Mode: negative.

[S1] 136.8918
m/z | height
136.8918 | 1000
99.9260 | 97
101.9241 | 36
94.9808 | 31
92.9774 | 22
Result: Likely inorganic or metal-containing ion. This scan alone may not settle the call. Confidence 0.72. The spectrum may be mixed. Eluted at 11.8 min. Energy setting: 77.

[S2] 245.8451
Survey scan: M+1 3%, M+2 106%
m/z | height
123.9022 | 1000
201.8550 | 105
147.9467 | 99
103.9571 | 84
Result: Likely inorganic or metal-containing ion. Confidence 0.80. Eluted at 11.8 min. Energy setting: 77.

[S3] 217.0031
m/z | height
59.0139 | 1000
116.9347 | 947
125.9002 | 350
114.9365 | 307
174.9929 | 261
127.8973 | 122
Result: Unassigned. The spectrum may be mixed. Eluted at 11.8 min. Energy setting: 77.

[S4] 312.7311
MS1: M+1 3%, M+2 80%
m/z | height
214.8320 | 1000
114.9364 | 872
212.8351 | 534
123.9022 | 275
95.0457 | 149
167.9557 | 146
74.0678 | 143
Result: Likely inorganic or metal-containing ion. Confidence 0.80. Eluted at 11.8 min. Energy setting: 77.

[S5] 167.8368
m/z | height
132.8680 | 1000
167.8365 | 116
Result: Likely inorganic or metal-containing ion. Confidence 0.65. Eluted at 11.8 min. Energy setting: 77.

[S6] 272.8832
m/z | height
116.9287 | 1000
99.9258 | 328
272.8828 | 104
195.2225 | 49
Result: Likely inorganic or metal-containing ion. This scan alone may not settle the call. Confidence 0.78. Eluted at 11.8 min. Energy setting: 77.

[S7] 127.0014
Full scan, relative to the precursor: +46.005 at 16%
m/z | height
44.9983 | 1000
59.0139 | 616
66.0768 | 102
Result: Probably not a sample metabolite as such: salt cluster ion, C3H4O4Na-. This scan alone may not settle the call. Confidence 0.95. Eluted at 11.8 min. Energy setting: 77.

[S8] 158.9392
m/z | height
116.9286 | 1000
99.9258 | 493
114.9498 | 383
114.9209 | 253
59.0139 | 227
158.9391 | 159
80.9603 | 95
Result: Likely inorganic or metal-containing ion. Confidence 0.80. Eluted at 11.8 min. Energy setting: 77.

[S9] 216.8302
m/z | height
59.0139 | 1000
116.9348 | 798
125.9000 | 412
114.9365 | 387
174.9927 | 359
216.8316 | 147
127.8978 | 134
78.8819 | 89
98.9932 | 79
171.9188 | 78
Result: Likely inorganic or metal-containing ion. Confidence 0.80. The spectrum may be mixed. Eluted at 11.8 min. Energy setting: 77.

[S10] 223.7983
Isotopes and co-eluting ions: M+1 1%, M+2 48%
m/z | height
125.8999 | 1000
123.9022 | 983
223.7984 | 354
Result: Likely inorganic or metal-containing ion. This scan alone may not settle the call. Confidence 0.78. Eluted at 11.8 min. Energy setting: 77.

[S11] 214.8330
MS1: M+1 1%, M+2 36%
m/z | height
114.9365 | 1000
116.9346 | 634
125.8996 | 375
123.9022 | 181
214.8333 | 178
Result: Likely inorganic or metal-containing ion. Confidence 0.80. Eluted at 11.8 min. Energy setting: 77.

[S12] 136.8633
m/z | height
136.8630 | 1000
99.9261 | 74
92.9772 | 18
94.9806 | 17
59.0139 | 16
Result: Likely inorganic or metal-containing ion. Confidence 0.80. Eluted at 11.8 min. Energy setting: 77.

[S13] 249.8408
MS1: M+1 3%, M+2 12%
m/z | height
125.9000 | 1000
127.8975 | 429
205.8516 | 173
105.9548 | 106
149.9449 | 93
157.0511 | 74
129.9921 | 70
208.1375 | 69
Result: Likely inorganic or metal-containing ion. Confidence 0.80. Eluted at 11.8 min. Energy setting: 77.

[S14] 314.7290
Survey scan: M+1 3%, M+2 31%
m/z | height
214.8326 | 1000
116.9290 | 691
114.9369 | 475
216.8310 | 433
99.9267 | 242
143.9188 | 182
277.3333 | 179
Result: Likely inorganic or metal-containing ion. Confidence 0.80. Eluted at 11.8 min. Energy setting: 77.

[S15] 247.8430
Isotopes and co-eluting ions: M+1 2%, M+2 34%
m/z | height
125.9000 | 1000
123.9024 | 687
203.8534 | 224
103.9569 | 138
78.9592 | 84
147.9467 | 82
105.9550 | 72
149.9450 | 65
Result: Likely inorganic or metal-containing ion. Confidence 0.80. Eluted at 11.8 min. Energy setting: 77.

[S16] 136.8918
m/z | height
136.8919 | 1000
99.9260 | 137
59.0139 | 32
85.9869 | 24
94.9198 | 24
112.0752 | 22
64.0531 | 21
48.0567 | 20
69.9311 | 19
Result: Likely inorganic or metal-containing ion. This scan alone may not settle the call. Confidence 0.63. The spectrum may be mixed. Eluted at 11.8 min. Energy setting: 77.

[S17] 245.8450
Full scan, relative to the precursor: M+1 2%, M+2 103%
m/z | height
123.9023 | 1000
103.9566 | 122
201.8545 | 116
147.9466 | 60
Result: Likely inorganic or metal-containing ion. Confidence 0.80. Eluted at 11.8 min. Energy setting: 77.

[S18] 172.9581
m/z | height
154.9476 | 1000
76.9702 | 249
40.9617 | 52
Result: Composition C2H5O5S2-; not identified further. This scan alone may not settle the call. Confidence 0.93. The spectrum may be mixed. Eluted at 11.8 min. Energy setting: 77.
Annotated peaks: 76.9702 CHO2S- (CH4O3S lost) | 154.9476 C2H3O4S2- (H2O lost)

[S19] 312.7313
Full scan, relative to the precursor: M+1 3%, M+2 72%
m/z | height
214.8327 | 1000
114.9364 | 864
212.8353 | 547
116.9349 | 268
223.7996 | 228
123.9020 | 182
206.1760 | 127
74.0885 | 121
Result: Likely inorganic or metal-containing ion. Confidence 0.80. Eluted at 11.8 min. Energy setting: 77.

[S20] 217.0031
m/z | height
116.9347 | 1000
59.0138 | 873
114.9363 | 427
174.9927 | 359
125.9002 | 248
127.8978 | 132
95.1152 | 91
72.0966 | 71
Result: Neutral losses: C2H2O to 174.9927. The spectrum may be mixed. Eluted at 11.8 min. Energy setting: 77.

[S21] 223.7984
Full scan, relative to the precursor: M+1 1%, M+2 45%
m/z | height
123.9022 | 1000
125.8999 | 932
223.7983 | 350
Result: Likely inorganic or metal-containing ion. This scan alone may not settle the call. Confidence 0.78. Eluted at 11.9 min. Energy setting: 77.

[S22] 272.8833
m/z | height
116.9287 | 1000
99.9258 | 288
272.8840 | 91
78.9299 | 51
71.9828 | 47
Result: Likely inorganic or metal-containing ion. Confidence 0.65. Eluted at 11.9 min. Energy setting: 77.

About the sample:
Mass spectrometer: Thermo Orbitrap Exploris 240
Run type: blank
Sample metadata: material: Bacterial cells
Study: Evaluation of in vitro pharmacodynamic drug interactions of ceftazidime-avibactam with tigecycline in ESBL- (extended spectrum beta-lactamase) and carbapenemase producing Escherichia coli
